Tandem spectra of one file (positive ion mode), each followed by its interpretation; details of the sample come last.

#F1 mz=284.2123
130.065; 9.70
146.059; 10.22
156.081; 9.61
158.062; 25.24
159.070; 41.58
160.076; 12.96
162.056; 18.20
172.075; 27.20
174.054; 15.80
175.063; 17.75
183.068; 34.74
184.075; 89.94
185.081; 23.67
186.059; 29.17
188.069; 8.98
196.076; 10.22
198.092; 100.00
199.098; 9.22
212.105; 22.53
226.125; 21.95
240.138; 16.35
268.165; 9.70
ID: Probably not a sample metabolite as such: calcium adduct ion, CaC14H32N2O+. Estimated probability 0.91. RT 266 s.

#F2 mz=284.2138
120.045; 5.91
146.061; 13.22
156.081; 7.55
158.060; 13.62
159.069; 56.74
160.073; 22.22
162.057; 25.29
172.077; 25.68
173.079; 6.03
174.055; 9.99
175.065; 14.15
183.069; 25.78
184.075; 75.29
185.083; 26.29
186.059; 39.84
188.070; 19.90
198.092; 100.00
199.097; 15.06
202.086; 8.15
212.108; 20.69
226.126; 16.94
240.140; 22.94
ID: Probably not a sample metabolite as such: calcium adduct ion, CaC14H32N2O+. Estimated probability 0.91. RT 270 s.

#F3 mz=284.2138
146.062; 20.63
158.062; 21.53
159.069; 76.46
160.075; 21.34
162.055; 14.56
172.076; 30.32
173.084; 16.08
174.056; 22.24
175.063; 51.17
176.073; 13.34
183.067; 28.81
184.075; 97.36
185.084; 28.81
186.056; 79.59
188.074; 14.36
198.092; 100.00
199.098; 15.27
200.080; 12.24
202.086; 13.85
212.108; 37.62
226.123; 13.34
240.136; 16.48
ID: Probably not a sample metabolite as such: calcium adduct ion, CaC14H32N2O+. Estimated probability 0.91. RT 272 s.

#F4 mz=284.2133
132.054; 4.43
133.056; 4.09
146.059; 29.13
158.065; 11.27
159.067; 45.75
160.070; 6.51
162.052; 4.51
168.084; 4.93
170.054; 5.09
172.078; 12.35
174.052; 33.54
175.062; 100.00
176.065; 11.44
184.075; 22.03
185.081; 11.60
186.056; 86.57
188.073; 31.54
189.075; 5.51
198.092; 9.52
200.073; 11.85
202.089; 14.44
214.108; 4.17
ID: Probably not a sample metabolite as such: calcium adduct ion, CaC14H32N2O+. A better scan would help confirm this. Estimated probability 0.89. RT 275 s.

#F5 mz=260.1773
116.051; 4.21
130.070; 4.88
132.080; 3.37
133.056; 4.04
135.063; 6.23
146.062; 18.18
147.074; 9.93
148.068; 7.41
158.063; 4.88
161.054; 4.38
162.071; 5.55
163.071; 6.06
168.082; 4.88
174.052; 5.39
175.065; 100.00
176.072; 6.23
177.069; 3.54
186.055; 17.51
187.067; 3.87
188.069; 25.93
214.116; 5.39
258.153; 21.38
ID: Best ion formula, uncertain: C15H22N3O+. The call may need more than this one scan. Much of the strong signal is not assigned to this ion. RT 276 s.

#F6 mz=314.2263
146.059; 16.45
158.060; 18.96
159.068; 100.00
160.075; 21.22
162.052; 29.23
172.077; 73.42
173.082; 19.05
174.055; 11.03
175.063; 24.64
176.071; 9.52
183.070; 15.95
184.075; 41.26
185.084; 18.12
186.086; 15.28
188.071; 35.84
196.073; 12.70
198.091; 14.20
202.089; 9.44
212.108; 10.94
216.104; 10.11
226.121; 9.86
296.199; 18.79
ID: Probably not a sample metabolite as such: calcium adduct ion, CaC17H33NNa+. Estimated probability 0.66. RT 278 s.

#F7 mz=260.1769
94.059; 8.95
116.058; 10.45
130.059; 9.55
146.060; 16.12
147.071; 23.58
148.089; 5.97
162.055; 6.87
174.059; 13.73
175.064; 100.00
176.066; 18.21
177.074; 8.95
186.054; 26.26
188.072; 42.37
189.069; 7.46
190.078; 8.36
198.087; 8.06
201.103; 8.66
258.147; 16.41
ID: Probably not a sample metabolite as such: calcium adduct ion, CaC11H28N2O2+. Estimated probability 0.64. RT 278 s.

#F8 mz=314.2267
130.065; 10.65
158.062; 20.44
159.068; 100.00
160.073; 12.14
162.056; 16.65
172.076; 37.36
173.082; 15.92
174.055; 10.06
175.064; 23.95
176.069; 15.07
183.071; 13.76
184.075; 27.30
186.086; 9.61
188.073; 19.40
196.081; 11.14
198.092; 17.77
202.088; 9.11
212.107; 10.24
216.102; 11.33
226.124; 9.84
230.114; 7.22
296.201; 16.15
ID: Probably not a sample metabolite as such: calcium adduct ion, CaC17H33NNa+. Estimated probability 0.66. RT 280 s.

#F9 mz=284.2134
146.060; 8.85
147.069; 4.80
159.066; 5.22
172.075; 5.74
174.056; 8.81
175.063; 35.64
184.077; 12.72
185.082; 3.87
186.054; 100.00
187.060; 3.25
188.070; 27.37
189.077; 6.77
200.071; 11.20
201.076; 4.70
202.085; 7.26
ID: Probably not a sample metabolite as such: calcium adduct ion, CaC14H32N2O+. Estimated probability 0.84. RT 282 s.

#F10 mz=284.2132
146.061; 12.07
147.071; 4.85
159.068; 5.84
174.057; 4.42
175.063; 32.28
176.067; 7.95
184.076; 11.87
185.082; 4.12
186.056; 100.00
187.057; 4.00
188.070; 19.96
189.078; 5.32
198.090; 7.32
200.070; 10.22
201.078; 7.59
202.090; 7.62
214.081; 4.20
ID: Probably not a sample metabolite as such: calcium adduct ion, CaC14H32N2O+. Estimated probability 0.84. RT 285 s.

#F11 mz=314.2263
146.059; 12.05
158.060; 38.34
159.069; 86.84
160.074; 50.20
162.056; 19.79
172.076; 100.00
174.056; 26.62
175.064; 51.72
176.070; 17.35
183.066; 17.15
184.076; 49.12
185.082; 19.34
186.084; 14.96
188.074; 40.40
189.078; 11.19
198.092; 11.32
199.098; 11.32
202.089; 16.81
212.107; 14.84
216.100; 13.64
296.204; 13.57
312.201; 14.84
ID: Probably not a sample metabolite as such: calcium adduct ion, CaC17H33NNa+. Estimated probability 0.66. RT 287 s.

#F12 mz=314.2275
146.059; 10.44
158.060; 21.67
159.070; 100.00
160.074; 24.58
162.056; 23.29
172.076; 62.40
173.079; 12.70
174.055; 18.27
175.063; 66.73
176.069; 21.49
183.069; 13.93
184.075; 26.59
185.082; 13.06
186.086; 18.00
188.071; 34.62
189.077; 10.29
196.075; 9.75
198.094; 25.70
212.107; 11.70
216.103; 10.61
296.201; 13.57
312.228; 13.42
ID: Probably not a sample metabolite as such: calcium adduct ion, CaC17H33NNa+. Estimated probability 0.66. RT 290 s.

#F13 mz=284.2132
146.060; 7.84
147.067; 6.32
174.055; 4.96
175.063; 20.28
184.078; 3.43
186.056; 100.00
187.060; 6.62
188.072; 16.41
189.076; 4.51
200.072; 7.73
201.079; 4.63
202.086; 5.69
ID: Probably not a sample metabolite as such: calcium adduct ion, CaC14H32N2O+. Estimated probability 0.84. RT 291 s.

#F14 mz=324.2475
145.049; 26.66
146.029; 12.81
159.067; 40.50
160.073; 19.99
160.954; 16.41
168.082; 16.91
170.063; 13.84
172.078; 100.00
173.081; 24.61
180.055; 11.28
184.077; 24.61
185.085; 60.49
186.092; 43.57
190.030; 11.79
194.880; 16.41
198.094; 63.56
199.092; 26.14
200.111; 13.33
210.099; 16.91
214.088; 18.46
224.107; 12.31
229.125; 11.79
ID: Probably not a sample metabolite as such: calcium adduct ion, CaC17H36N2O+. A better scan would help confirm this. Estimated probability 0.68. RT 302 s.

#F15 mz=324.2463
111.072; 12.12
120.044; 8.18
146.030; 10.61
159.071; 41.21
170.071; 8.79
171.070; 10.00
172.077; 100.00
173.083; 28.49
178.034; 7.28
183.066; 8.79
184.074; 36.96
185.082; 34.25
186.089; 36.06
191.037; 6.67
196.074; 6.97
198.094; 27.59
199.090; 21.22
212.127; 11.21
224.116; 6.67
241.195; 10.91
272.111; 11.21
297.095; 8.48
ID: Probably not a sample metabolite as such: calcium adduct ion, CaC17H36N2O+. Estimated probability 0.70. RT 304 s.

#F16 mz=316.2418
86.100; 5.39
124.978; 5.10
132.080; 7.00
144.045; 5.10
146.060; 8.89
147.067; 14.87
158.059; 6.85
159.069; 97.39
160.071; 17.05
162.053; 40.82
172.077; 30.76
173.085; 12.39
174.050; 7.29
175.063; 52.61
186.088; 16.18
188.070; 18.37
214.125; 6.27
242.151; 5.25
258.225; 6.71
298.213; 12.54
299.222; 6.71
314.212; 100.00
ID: Probably not a sample metabolite as such: magnesium adduct ion, MgC16H33N2ONa+. Estimated probability 0.55. RT 311 s.

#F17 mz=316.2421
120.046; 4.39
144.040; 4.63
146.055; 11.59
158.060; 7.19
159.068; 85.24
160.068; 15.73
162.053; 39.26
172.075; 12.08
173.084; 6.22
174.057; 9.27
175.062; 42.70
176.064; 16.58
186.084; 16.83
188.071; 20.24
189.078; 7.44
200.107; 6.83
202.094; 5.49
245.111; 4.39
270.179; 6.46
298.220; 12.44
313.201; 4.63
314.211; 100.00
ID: Probably not a sample metabolite as such: magnesium adduct ion, MgC16H33N2ONa+. Estimated probability 0.55. RT 313 s.

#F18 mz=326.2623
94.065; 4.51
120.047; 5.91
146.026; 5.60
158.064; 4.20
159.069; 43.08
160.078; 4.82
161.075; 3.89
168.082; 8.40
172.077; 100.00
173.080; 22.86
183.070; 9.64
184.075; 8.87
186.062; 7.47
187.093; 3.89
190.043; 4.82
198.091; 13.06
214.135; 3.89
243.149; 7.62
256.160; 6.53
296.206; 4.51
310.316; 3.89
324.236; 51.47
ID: Probably not a sample metabolite as such: calcium adduct ion, CaC17H38N2O+. Estimated probability 0.68. RT 320 s.

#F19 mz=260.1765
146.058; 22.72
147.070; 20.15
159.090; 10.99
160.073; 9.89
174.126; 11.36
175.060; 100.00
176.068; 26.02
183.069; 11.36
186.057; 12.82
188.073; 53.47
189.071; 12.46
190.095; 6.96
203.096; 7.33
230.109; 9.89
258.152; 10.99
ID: Probably not a sample metabolite as such: calcium adduct ion, CaC11H28N2O2+. Estimated probability 0.64. RT 413 s.

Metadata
Sample origin: Pseudomonas aeruginosa
MS platform: microTOF LC
Sample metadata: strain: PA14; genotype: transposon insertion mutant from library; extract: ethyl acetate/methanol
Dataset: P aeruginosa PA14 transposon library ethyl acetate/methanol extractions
